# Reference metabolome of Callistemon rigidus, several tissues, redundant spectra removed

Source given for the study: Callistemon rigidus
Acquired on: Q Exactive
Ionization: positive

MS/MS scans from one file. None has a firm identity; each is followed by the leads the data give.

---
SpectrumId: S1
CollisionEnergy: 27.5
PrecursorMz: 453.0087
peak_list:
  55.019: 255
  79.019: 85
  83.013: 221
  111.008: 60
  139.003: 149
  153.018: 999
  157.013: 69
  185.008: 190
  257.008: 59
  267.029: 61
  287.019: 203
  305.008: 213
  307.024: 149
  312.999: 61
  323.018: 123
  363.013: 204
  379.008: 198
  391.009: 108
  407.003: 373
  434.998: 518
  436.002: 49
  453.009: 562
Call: Best ion formula, uncertain: C21H9O12+.

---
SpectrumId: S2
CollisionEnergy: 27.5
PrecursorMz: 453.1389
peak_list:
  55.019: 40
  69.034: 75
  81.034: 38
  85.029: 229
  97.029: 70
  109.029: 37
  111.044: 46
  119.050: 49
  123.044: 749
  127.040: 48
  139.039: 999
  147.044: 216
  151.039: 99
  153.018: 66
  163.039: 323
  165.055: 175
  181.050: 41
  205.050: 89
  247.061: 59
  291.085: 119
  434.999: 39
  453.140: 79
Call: [M+H]+ of C21H24O11; a weak lead is Catechin 7-O-glucopyranoside, OCC1OC(Oc2cc(O)c3c(c2)OC(c2ccc(O)c(O)c2)C(O)C3)C(O)C(O)C1O or something close to it. (p = 0.52).
Chance of each structure for C21H24O11 [M+H]+: Catechin 7-O-glucopyranoside, OCC1OC(Oc2cc(O)c3c(c2)OC(c2ccc(O)c(O)c2)C(O)C3)C(O)C(O)C1O: 0.09; Catechin-5-O-glucoside, OCC1OC(Oc2cc(O)cc3c2CC(O)C(c2ccc(O)c(O)c2)O3)C(O)C(O)C1O: 0.05; not listed: 0.86
Peak formulas, by exact mass: 453.140 precursor; 247.061 C13H11O5+; 205.050 C11H9O4+; 181.050 C9H9O4+; 165.055 C9H9O3+; 163.039 C9H7O3+; 153.018 C7H5O4+; 151.039 C8H7O3+; 147.044 C9H7O2+; 139.039 C7H7O3+; 127.040 C6H7O3+; 123.044 C7H7O2+; 119.050 C8H7O+; 111.044 C6H7O2+; 97.029 C5H5O2+; 85.029 C4H5O2+; 69.034 C4H5O+; 55.019 C3H3O+

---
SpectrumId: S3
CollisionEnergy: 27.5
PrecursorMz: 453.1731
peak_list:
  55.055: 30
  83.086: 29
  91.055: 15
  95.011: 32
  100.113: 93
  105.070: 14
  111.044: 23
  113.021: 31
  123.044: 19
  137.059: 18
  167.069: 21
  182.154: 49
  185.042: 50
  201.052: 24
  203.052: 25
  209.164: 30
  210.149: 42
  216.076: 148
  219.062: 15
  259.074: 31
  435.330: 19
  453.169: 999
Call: Low-mass fragments fit 123.044 C7H7O2+, 105.070 C8H9+, 100.113 C6H14N+, 91.055 C7H7+, 83.086 C6H11+.

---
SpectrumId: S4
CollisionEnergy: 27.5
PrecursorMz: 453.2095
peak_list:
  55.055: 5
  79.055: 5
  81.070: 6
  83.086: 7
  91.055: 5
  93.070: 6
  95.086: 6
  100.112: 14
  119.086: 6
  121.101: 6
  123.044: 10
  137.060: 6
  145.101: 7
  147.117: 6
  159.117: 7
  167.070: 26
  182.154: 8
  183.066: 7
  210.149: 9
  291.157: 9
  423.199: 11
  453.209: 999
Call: Best ion formula, uncertain: C21H34NaO9+. (p = 0.84).
Peak formulas, by exact mass: 453.209 precursor; 423.199 C20H32NaO8+ (loss of CH2O); 291.157 C15H24NaO4+; 183.066 C9H11O4+; 167.070 C9H11O3+; 159.117 C12H15+; 147.117 C11H15+; 145.101 C11H13+; 137.060 C8H9O2+; 123.044 C7H7O2+; 121.101 C9H13+; 119.086 C9H11+; 95.086 C7H11+; 93.070 C7H9+; 91.055 C7H7+; 83.086 C6H11+; 81.070 C6H9+; 79.055 C6H7+; 55.055 C4H7+

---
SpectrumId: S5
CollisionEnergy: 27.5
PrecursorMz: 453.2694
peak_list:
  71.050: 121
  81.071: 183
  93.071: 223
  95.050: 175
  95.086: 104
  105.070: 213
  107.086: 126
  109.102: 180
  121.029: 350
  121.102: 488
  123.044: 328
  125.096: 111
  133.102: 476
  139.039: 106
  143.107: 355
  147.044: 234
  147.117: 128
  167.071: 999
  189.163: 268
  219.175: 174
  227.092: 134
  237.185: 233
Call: Likely formula C21H40O10 ([M+H]+, ion C21H41O10+). (p = 0.89).
Peak formulas, by exact mass: 237.185 C15H25O2+; 227.092 C11H15O5+; 219.175 C15H23O+; 189.163 C14H21+; 167.071 C9H11O3+; 147.117 C11H15+; 147.044 C9H7O2+; 143.107 C8H15O2+; 139.039 C7H7O3+; 133.102 C10H13+; 125.096 C8H13O+; 123.044 C7H7O2+; 121.102 C9H13+; 121.029 C7H5O2+; 109.102 C8H13+; 107.086 C8H11+; 105.070 C8H9+; 95.086 C7H11+; 95.050 C6H7O+; 93.071 C7H9+; 81.071 C6H9+; 71.050 C4H7O+

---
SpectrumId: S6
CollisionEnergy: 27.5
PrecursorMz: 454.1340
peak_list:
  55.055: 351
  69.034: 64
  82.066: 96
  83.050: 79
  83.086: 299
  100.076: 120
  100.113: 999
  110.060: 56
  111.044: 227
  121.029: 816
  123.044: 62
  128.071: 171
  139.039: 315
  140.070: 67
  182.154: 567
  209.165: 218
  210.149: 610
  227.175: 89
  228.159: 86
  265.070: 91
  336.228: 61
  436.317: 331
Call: Ranked ion formulas (unconfirmed): C20H24NO11+ (score 0.79, explains 77%). Assuming C20H24NO11+: peaks explained: 210.149 C12H20NO2+, 139.039 C7H7O3+, 123.044 C7H7O2+, 121.029 C7H5O2+, 111.044 C6H7O2+, 83.086 C6H11+, 83.050 C5H7O+, 69.034 C4H5O+, 55.055 C4H7+.

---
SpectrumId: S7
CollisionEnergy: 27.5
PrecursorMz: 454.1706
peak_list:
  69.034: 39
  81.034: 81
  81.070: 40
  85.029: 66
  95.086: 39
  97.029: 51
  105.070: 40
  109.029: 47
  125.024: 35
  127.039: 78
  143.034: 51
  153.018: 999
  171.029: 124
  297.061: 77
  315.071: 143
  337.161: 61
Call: [M+NH4]+ of C21H24O10; a weak lead is Phenethyl 6-galloylglucoside, O=C(OCC1OC(OCCc2ccccc2)C(O)C(O)C1O)c1cc(O)c(O)c(O)c1 or something close to it. (p = 0.51).
Chance of each structure for C21H24O10 [M+NH4]+: Phenethyl 6-galloylglucoside, O=C(OCC1OC(OCCc2ccccc2)C(O)C(O)C1O)c1cc(O)c(O)c(O)c1: 0.51; not listed: 0.49
Peak formulas, by exact mass: 315.071 C13H15O9+; 297.061 C13H13O8+; 171.029 C7H7O5+; 153.018 C7H5O4+; 143.034 C6H7O4+; 127.039 C6H7O3+; 109.029 C6H5O2+; 105.070 C8H9+; 97.029 C5H5O2+; 85.029 C4H5O2+; 81.070 C6H9+; 81.034 C5H5O+

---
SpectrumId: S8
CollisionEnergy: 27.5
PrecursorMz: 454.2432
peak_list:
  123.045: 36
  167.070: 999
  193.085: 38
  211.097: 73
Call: Likely formula C23H32O8 ([M+NH4]+, ion C23H36NO8+). (p = 0.86).
Chance of each structure for C23H32O8 [M+NH4]+: 1,7-bis(4-hydroxy-3,5-dimethoxyphenyl)heptane-3,5-diol, COc1cc(CCC(O)CC(O)CCc2cc(OC)c(O)c(OC)c2)cc(OC)c1O: 0.08; CCC(OC(CO)Cc1cc(OC)c(O)c(OC)c1)C(OC)c1ccc(O)c(OC)c1: 0.08; not listed: 0.84
Peak formulas, by exact mass: 211.097 C11H15O4+; 167.070 C9H11O3+
